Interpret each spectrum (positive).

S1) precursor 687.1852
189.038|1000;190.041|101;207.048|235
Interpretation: Candidate ion formulas, none certain: C31H36NaO16+ (100% of fragment height). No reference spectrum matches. Observed at 27 s.

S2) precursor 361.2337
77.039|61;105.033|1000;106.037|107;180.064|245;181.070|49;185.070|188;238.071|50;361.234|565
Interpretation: Low-mass fragments fit 77.039 C6H5+. Candidate ion formulas, none certain: C17H33N2O6+ (92% of fragment height). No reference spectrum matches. Observed at 90 s.

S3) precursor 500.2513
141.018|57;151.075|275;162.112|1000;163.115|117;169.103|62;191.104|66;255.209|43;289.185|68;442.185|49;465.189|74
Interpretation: Tentative composition C24H38NO10+. This scan alone may not settle the call. Observed at 269 s.
Peak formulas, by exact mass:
- 141.018: C6H5O4+
- 151.075: C9H11O2+
- 162.112: C7H16NO3+
- 255.209: C19H27+

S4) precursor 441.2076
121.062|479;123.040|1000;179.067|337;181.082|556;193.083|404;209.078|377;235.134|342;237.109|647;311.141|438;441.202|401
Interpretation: Tentative composition C20H34NaO9+. Observed at 723 s.
Peak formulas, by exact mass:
- 121.062: C6H10NaO+
- 179.067: C8H12NaO3+
- 181.082: C8H14NaO3+
- 193.083: C9H14NaO3+
- 209.078: C9H14NaO4+
- 237.109: C11H18NaO4+
- 441.202: C20H34NaO9+ (precursor)

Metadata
Sample origin: Homo sapiens
Acquired on: maXis
Run details: material: urine; treatment: storage in fridge for 24 hours
Project: Urine Storage Study 5.16.22
